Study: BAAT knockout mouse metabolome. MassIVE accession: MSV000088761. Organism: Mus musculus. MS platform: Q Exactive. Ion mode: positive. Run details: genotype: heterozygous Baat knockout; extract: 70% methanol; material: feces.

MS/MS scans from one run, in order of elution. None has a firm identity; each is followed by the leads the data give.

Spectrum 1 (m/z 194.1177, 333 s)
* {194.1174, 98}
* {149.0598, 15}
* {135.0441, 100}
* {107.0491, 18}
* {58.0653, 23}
[M]+ of C11H16NO2; best candidate, uncertain: (4-carboxyphenyl)methyl-trimethylazanium, C[N+](C)(C)Cc1ccc(C(=O)O)cc1. Estimated probability 0.57.
Chance of each structure for C11H16NO2 [M]+: (4-carboxyphenyl)methyl-trimethylazanium, C[N+](C)(C)Cc1ccc(C(=O)O)cc1 (0.57); (3-carboxyphenyl)methyl-trimethylazanium, C[N+](C)(C)Cc1cccc(C(=O)O)c1 (0.06); other (0.37)
Assigned peaks: 58.0653 C3H8N+; 107.0491 C7H7O+ loss of C4H9NO; 135.0441 C8H7O2+ loss of C3H9N; 149.0598 C9H9O2+ loss of C2H7N; 194.1174 C11H16NO2+ (precursor)

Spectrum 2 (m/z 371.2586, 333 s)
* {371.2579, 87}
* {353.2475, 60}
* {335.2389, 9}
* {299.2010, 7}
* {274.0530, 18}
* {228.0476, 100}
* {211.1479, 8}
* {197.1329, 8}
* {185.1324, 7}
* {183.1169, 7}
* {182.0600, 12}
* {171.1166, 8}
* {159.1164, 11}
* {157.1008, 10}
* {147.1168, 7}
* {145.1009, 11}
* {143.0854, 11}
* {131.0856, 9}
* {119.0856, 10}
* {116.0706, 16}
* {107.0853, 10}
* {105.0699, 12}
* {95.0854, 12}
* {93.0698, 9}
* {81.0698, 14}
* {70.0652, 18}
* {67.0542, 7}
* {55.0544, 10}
Neutral losses: H2O to 353.2475. Fragments with one fitting formula: 171.1166 C13H15+, 159.1164 C12H15+, 157.1008 C12H13+, 147.1168 C11H15+, 145.1009 C11H13+, 143.0854 C11H11+, 131.0856 C10H11+, 119.0856 C9H11+, 116.0706 C5H10NO2+, 107.0853 C8H11+, 105.0699 C8H9+, 95.0854 C7H11+, 93.0698 C7H9+, 81.0698 C6H9+, 70.0652 C4H8N+, 67.0542 C5H7+, 55.0544 C4H7+.

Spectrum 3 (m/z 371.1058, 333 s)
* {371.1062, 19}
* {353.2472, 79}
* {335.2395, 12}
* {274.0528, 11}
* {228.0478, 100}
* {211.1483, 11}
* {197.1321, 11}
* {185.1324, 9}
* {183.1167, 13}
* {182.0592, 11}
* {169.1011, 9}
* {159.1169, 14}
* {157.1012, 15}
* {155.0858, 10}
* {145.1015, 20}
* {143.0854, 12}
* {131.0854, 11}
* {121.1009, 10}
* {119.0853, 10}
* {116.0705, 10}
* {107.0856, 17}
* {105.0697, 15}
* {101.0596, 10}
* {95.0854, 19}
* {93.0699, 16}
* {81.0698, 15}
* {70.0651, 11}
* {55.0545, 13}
Tentative composition C19H19N2O4S+. Estimated probability 0.75.
Assigned peaks: 55.0545 C4H7+; 70.0651 C4H8N+; 81.0698 C6H9+; 93.0699 C7H9+; 95.0854 C7H11+; 101.0596 C5H9O2+; 105.0697 C8H9+; 107.0856 C8H11+; 116.0705 C5H10NO2+; 119.0853 C9H11+; 121.1009 C9H13+; 131.0854 C10H11+; 143.0854 C11H11+; 145.1015 C11H13+; 155.0858 C12H11+; 157.1012 C12H13+; 159.1169 C12H15+; 169.1011 C13H13+; 182.0592 C12H8NO+; 183.1167 C14H15+; 197.1321 C15H17+; 211.1483 C16H19+; 228.0478 C13H10NOS+; 274.0528 C14H12NO3S+ loss of C5H7NO; 371.1062 C19H19N2O4S+ (precursor)

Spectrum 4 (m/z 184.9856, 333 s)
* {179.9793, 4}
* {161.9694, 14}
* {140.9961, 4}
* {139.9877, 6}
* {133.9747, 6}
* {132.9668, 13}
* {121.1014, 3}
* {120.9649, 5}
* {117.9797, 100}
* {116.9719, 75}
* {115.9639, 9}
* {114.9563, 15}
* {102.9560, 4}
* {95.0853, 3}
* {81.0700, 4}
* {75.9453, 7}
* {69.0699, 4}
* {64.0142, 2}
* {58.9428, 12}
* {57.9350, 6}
Reads as inorganic or metal-containing ion. Estimated probability 0.80.

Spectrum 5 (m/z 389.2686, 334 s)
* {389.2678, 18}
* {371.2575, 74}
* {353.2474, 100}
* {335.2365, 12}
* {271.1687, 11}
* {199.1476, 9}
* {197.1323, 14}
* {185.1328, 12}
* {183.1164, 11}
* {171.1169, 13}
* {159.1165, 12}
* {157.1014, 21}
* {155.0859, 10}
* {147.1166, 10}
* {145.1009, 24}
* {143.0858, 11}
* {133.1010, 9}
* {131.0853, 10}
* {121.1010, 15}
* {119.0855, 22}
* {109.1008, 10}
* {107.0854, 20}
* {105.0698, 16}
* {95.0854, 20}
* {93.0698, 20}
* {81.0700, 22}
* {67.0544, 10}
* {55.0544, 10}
[M+H-2H2O]+ of C24H40O6; probably CC(CCC(=O)O)C1CCC2C3C(O)C(O)C4CC(O)CCC4(C)C3CC(O)C12C or a near isomer. Likely class: Steroids and steroid derivatives. Estimated probability 0.81.
Chance of each structure: 3beta,7alpha,12alpha-Trihydroxychol-5-en-24-oic Acid, CC(CCC(=O)O)C1CCC2C3C(O)C=C4CC(O)CCC4(C)C3CC(O)C12C as [M+H-H2O]+ (0.11); CC(CCC(=O)O)C1CCC2C3C(O)C(O)C4CC(O)CCC4(C)C3CC(O)C12C as [M+H-2H2O]+ (0.05); CC(CCC(=O)O)C1CCC2C3C(=O)C(O)C4CC(O)CCC4(C)C3CCC12C as [M+H-H2O]+ (0.04); other (0.80)
Assigned peaks: 55.0544 C4H7+; 67.0544 C5H7+; 81.0700 C6H9+; 93.0698 C7H9+; 95.0854 C7H11+; 105.0698 C8H9+; 107.0854 C8H11+; 109.1008 C8H13+; 119.0855 C9H11+; 121.1010 C9H13+; 131.0853 C10H11+; 133.1010 C10H13+; 143.0858 C11H11+; 145.1009 C11H13+; 147.1166 C11H15+; 155.0859 C12H11+; 157.1014 C12H13+; 159.1165 C12H15+; 171.1169 C13H15+; 183.1164 C14H15+; 185.1328 C14H17+; 197.1323 C15H17+; 199.1476 C15H19+; 271.1687 C18H23O2+; 335.2365 C24H31O+ loss of 3 H2O; 353.2474 C24H33O2+ loss of 2 H2O; 371.2575 C24H35O3+ loss of H2O; 389.2678 C24H37O4+ (precursor)

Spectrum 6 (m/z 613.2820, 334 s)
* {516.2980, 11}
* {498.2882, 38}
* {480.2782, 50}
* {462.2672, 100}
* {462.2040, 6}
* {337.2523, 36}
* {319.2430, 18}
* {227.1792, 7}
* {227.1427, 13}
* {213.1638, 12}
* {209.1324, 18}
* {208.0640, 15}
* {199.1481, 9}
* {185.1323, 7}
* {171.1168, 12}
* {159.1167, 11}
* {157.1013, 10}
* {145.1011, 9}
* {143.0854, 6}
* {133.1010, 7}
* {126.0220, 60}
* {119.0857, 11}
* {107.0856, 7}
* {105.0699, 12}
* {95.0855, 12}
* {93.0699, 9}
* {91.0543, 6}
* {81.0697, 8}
Composition C26H49N2O10S2+; not identified further. Likely class: Steroids and steroid derivatives. Estimated probability 0.97.
Assigned peaks: 81.0697 C6H9+; 91.0543 C7H7+; 93.0699 C7H9+; 95.0855 C7H11+; 105.0699 C8H9+; 107.0856 C8H11+; 119.0857 C9H11+; 126.0220 C2H8NO3S+; 133.1010 C10H13+; 143.0854 C11H11+; 145.1011 C11H13+; 157.1013 C12H13+; 159.1167 C12H15+; 171.1168 C13H15+; 185.1323 C14H17+; 199.1481 C15H19+; 208.0640 C7H14NO4S+; 213.1638 C16H21+; 227.1427 C16H19O+; 227.1792 C17H23+; 319.2430 C24H31+; 516.2980 C26H46NO7S+ loss of H3NO3S

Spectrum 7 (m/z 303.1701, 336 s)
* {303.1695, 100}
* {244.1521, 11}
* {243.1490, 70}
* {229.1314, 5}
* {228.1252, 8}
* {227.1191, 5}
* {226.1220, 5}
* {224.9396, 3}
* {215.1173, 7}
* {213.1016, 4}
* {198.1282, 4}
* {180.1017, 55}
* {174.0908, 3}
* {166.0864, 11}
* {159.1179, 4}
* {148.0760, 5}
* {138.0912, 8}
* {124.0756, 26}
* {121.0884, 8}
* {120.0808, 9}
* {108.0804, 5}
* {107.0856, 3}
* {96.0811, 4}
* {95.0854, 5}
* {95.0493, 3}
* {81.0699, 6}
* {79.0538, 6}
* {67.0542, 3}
[M+H]+ of C17H22N2O3; a weak lead is CCC1=C(C)C(=O)NC1=Cc1[nH]c(C)c(CCC(=O)O)c1C or something close to it. Estimated probability 0.51.
Chance of each structure for C17H22N2O3 [M+H]+: CCC1=C(C)C(=O)NC1=Cc1[nH]c(C)c(CCC(=O)O)c1C (0.36); CCC1=C(CC)C(=Cc2[nH]cc(CCC(=O)O)c2C)NC1=O (0.03); other (0.61)
Assigned peaks: 67.0542 C5H7+; 79.0538 C6H7+; 81.0699 C6H9+; 95.0493 C6H7O+; 95.0854 C7H11+; 96.0811 C6H10N+; 107.0856 C8H11+; 108.0804 C7H10N+; 120.0808 C8H10N+; 121.0884 C8H11N+•; 124.0756 C7H10NO+; 138.0912 C8H12NO+; 148.0760 C9H10NO+; 166.0864 C9H12NO2+; 174.0908 C11H12NO+; 180.1017 C10H14NO2+; 198.1282 C14H16N+; 213.1016 C13H13N2O+ loss of C4H10O2; 215.1173 C13H15N2O+ loss of C4H8O2; 226.1220 C15H16NO+ loss of C2H7NO2; 228.1252 C14H16N2O+•; 243.1490 C15H19N2O+ loss of C2H4O2; 303.1695 C17H23N2O3+ (precursor)

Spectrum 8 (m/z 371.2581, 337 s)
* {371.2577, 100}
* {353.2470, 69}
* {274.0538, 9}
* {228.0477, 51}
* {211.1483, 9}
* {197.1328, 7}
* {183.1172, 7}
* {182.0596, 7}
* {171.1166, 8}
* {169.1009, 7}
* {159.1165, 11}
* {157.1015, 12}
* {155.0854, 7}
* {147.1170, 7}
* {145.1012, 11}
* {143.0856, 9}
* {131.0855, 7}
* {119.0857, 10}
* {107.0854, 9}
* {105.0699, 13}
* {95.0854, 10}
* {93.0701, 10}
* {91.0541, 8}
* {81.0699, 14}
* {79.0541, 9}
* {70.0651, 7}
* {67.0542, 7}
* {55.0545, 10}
C24H35O3+; most likely C24H38O5 as [M+H-2H2O]+. No structure assigned. Likely class: Steroids and steroid derivatives. Estimated probability 0.90.
Chance of each structure for C24H38O5 [M+H-2H2O]+: CC(CCC(=O)O)C1CCC2C3=C(CC(O)C21C)C1(C)CCC(O)CC1CC3O (0.10); other (0.90)
Assigned peaks: 55.0545 C4H7+; 67.0542 C5H7+; 79.0541 C6H7+; 81.0699 C6H9+; 91.0541 C7H7+; 93.0701 C7H9+; 95.0854 C7H11+; 105.0699 C8H9+; 107.0854 C8H11+; 119.0857 C9H11+; 131.0855 C10H11+; 143.0856 C11H11+; 145.1012 C11H13+; 147.1170 C11H15+; 155.0854 C12H11+; 157.1015 C12H13+; 159.1165 C12H15+; 169.1009 C13H13+; 171.1166 C13H15+; 183.1172 C14H15+; 197.1328 C15H17+; 211.1483 C16H19+; 353.2470 C24H33O2+ loss of H2O; 371.2577 C24H35O3+ (precursor)

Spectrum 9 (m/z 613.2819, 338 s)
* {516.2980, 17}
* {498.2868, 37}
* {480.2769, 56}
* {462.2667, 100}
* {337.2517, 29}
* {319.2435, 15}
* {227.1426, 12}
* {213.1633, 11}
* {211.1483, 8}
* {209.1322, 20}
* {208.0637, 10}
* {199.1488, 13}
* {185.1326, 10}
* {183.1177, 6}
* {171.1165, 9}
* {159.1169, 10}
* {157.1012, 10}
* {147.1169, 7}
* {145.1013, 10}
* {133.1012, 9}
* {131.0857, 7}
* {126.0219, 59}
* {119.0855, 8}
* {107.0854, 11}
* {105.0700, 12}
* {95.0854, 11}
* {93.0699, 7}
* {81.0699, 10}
Composition C26H49N2O10S2+; not identified further. Likely class: Steroids and steroid derivatives. Estimated probability 0.97.
Assigned peaks: 81.0699 C6H9+; 93.0699 C7H9+; 95.0854 C7H11+; 105.0700 C8H9+; 107.0854 C8H11+; 119.0855 C9H11+; 126.0219 C2H8NO3S+; 131.0857 C10H11+; 133.1012 C10H13+; 145.1013 C11H13+; 147.1169 C11H15+; 157.1012 C12H13+; 159.1169 C12H15+; 171.1165 C13H15+; 183.1177 C14H15+; 185.1326 C14H17+; 199.1488 C15H19+; 208.0637 C7H14NO4S+; 211.1483 C16H19+; 213.1633 C16H21+; 227.1426 C16H19O+; 516.2980 C26H46NO7S+ loss of H3NO3S

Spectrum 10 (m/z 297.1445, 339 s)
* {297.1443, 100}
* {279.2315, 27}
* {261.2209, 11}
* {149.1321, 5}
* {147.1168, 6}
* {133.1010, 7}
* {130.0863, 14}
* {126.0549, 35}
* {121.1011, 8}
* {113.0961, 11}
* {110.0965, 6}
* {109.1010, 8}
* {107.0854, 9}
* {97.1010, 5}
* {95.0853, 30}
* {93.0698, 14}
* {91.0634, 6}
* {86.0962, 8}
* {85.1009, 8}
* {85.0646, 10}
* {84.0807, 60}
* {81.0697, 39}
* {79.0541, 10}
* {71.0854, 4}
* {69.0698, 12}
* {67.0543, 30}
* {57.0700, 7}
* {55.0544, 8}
Tentative composition C14H21N2O5+. Estimated probability 0.57.
Chance of each structure for C14H20N2O5 [M+H]+: CC(=O)NC(CCCCn1ccc(=O)c(O)c1C)C(=O)O (in silico) (0.09); CC(=O)NC(CCCCn1cc(O)c(=O)cc1C)C(=O)O (in silico) (0.04); other (0.87)
Assigned peaks: 55.0544 C4H7+; 57.0700 C4H9+; 67.0543 C5H7+; 69.0698 C5H9+; 71.0854 C5H11+; 79.0541 C6H7+; 81.0697 C6H9+; 84.0807 C5H10N+; 85.0646 C5H9O+; 85.1009 C6H13+; 86.0962 C5H12N+; 93.0698 C7H9+; 95.0853 C7H11+; 97.1010 C7H13+; 107.0854 C8H11+; 109.1010 C8H13+; 110.0965 C7H12N+; 113.0961 C7H13O+; 121.1011 C9H13+; 126.0549 C6H8NO2+; 130.0863 C6H12NO2+; 133.1010 C10H13+; 147.1168 C11H15+; 149.1321 C11H17+; 297.1443 C14H21N2O5+ (precursor)

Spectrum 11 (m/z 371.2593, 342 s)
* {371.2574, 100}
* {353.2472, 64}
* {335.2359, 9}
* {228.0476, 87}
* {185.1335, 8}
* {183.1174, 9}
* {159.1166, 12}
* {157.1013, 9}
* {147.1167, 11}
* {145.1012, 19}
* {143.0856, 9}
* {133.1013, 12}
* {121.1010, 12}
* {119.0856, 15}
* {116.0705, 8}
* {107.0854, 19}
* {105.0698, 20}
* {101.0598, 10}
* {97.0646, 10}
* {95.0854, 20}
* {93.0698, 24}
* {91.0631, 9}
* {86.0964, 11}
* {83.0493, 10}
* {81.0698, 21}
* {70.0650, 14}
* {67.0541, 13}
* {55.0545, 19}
Fragments with one fitting formula: 159.1166 C12H15+, 157.1013 C12H13+, 147.1167 C11H15+, 145.1012 C11H13+, 143.0856 C11H11+, 133.1013 C10H13+, 121.1010 C9H13+, 119.0856 C9H11+, 116.0705 C5H10NO2+, 107.0854 C8H11+, 105.0698 C8H9+, 101.0598 C5H9O2+, 97.0646 C6H9O+, 95.0854 C7H11+, 93.0698 C7H9+, 86.0964 C5H12N+, 83.0493 C5H7O+, 81.0698 C6H9+, 70.0650 C4H8N+, 67.0541 C5H7+, 55.0545 C4H7+.

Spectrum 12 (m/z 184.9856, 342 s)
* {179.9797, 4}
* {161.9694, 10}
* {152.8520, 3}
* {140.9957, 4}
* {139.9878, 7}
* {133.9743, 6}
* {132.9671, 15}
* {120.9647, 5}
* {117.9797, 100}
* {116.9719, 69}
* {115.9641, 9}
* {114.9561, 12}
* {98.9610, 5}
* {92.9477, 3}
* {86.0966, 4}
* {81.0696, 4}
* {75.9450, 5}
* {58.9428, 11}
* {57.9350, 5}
Reads as inorganic or metal-containing ion. Estimated probability 0.80.

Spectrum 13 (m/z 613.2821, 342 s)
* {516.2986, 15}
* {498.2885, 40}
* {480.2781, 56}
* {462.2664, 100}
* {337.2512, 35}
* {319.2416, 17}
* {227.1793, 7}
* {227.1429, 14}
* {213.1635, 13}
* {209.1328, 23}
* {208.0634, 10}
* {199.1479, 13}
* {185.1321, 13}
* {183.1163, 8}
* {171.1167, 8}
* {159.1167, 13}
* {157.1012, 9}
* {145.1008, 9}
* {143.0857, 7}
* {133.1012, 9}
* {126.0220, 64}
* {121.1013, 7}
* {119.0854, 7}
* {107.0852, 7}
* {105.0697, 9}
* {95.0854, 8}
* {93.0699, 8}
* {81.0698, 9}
Composition C26H49N2O10S2+; not identified further. Likely class: Steroids and steroid derivatives. Estimated probability 0.97.
Assigned peaks: 81.0698 C6H9+; 93.0699 C7H9+; 95.0854 C7H11+; 105.0697 C8H9+; 107.0852 C8H11+; 119.0854 C9H11+; 121.1013 C9H13+; 126.0220 C2H8NO3S+; 133.1012 C10H13+; 143.0857 C11H11+; 145.1008 C11H13+; 157.1012 C12H13+; 159.1167 C12H15+; 171.1167 C13H15+; 183.1163 C14H15+; 185.1321 C14H17+; 199.1479 C15H19+; 208.0634 C7H14NO4S+; 209.1328 C16H17+; 213.1635 C16H21+; 227.1429 C16H19O+; 227.1793 C17H23+; 516.2986 C26H46NO7S+ loss of H3NO3S

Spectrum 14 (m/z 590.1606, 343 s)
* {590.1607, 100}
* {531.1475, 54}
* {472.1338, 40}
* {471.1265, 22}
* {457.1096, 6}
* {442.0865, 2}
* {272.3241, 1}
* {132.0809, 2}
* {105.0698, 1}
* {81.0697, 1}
Tentative formulas, best first: C26H28N3O13+ (score 0.11, explains 84%).

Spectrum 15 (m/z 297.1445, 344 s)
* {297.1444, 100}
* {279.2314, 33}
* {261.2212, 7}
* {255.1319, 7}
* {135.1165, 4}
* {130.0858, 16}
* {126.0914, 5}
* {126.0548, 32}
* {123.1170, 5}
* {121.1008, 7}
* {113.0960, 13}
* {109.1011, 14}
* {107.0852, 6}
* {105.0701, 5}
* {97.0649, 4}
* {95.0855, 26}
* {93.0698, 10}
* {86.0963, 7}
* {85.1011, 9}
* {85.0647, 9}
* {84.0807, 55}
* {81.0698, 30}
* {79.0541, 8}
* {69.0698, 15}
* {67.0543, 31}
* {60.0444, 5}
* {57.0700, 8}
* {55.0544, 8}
Tentative composition C14H21N2O5+. Estimated probability 0.57.
Chance of each structure for C14H20N2O5 [M+H]+: CC(=O)NC(CCCCn1ccc(=O)c(O)c1C)C(=O)O (in silico) (0.09); CC(=O)NC(CCCCn1cc(O)c(=O)cc1C)C(=O)O (in silico) (0.04); other (0.87)
Assigned peaks: 55.0544 C4H7+; 57.0700 C4H9+; 60.0444 C2H6NO+; 67.0543 C5H7+; 69.0698 C5H9+; 79.0541 C6H7+; 81.0698 C6H9+; 84.0807 C5H10N+; 85.0647 C5H9O+; 85.1011 C6H13+; 86.0963 C5H12N+; 93.0698 C7H9+; 95.0855 C7H11+; 97.0649 C6H9O+; 105.0701 C8H9+; 107.0852 C8H11+; 109.1011 C8H13+; 113.0960 C7H13O+; 121.1008 C9H13+; 123.1170 C9H15+; 126.0548 C6H8NO2+; 126.0914 C7H12NO+; 130.0858 C6H12NO2+; 135.1165 C10H15+; 297.1444 C14H21N2O5+ (precursor)

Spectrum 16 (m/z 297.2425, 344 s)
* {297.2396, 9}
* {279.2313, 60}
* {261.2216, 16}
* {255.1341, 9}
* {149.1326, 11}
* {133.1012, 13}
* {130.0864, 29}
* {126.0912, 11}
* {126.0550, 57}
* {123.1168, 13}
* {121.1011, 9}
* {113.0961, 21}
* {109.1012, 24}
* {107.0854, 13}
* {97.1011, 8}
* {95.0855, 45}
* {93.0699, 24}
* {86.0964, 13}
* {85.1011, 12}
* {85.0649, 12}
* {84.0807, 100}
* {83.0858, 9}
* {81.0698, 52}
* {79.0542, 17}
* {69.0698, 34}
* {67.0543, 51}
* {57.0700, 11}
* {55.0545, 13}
Neutral losses: H2O to 279.2313, 2 H2O to 261.2216. Fragments with one fitting formula: 149.1326 C11H17+, 123.1168 C9H15+, 121.1011 C9H13+, 113.0961 C7H13O+, 109.1012 C8H13+, 107.0854 C8H11+, 97.1011 C7H13+, 95.0855 C7H11+, 93.0699 C7H9+, 86.0964 C5H12N+, 85.1011 C6H13+, 85.0649 C5H9O+, 84.0807 C5H10N+, 83.0858 C6H11+, 81.0698 C6H9+, 79.0542 C6H7+, 69.0698 C5H9+, 67.0543 C5H7+, 57.0700 C4H9+, 55.0545 C4H7+.

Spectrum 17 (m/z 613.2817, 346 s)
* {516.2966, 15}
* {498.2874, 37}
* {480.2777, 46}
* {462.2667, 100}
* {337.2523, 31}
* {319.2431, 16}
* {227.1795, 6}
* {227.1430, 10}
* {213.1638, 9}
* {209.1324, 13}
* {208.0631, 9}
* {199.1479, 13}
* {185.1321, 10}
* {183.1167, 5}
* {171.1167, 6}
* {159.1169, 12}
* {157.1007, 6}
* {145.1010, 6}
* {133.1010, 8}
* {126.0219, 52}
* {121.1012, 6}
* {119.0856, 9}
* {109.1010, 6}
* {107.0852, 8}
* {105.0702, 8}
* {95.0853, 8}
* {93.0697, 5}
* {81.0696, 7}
Composition C26H49N2O10S2+; not identified further. Likely class: Steroids and steroid derivatives. Estimated probability 0.97.
Assigned peaks: 81.0696 C6H9+; 93.0697 C7H9+; 95.0853 C7H11+; 105.0702 C8H9+; 107.0852 C8H11+; 109.1010 C8H13+; 119.0856 C9H11+; 121.1012 C9H13+; 126.0219 C2H8NO3S+; 133.1010 C10H13+; 145.1010 C11H13+; 157.1007 C12H13+; 159.1169 C12H15+; 171.1167 C13H15+; 183.1167 C14H15+; 185.1321 C14H17+; 199.1479 C15H19+; 213.1638 C16H21+; 227.1430 C16H19O+; 227.1795 C17H23+; 319.2431 C24H31+

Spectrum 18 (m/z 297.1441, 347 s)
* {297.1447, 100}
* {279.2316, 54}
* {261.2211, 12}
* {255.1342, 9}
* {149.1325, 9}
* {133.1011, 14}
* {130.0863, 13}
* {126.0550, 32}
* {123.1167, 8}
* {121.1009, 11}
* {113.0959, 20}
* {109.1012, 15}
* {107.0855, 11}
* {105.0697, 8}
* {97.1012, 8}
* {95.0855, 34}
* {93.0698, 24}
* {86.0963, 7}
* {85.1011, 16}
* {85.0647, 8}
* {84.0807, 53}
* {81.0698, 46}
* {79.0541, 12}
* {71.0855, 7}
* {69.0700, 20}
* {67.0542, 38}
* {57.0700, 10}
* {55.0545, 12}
Tentative composition C14H21N2O5+. Estimated probability 0.57.
Chance of each structure for C14H20N2O5 [M+H]+: CC(=O)NC(CCCCn1ccc(=O)c(O)c1C)C(=O)O (in silico) (0.09); CC(=O)NC(CCCCn1cc(O)c(=O)cc1C)C(=O)O (in silico) (0.04); other (0.87)
Assigned peaks: 55.0545 C4H7+; 57.0700 C4H9+; 67.0542 C5H7+; 69.0700 C5H9+; 71.0855 C5H11+; 79.0541 C6H7+; 81.0698 C6H9+; 84.0807 C5H10N+; 85.0647 C5H9O+; 85.1011 C6H13+; 86.0963 C5H12N+; 93.0698 C7H9+; 95.0855 C7H11+; 97.1012 C7H13+; 105.0697 C8H9+; 107.0855 C8H11+; 109.1012 C8H13+; 113.0959 C7H13O+; 121.1009 C9H13+; 123.1167 C9H15+; 126.0550 C6H8NO2+; 130.0863 C6H12NO2+; 133.1011 C10H13+; 149.1325 C11H17+; 255.1342 C12H19N2O4+ loss of C2H2O; 297.1447 C14H21N2O5+ (precursor)

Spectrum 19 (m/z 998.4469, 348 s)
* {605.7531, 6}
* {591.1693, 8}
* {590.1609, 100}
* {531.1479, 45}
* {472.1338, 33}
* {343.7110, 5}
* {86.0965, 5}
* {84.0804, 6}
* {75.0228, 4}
Fragments with one fitting formula: 86.0965 C5H12N+, 84.0804 C5H10N+.
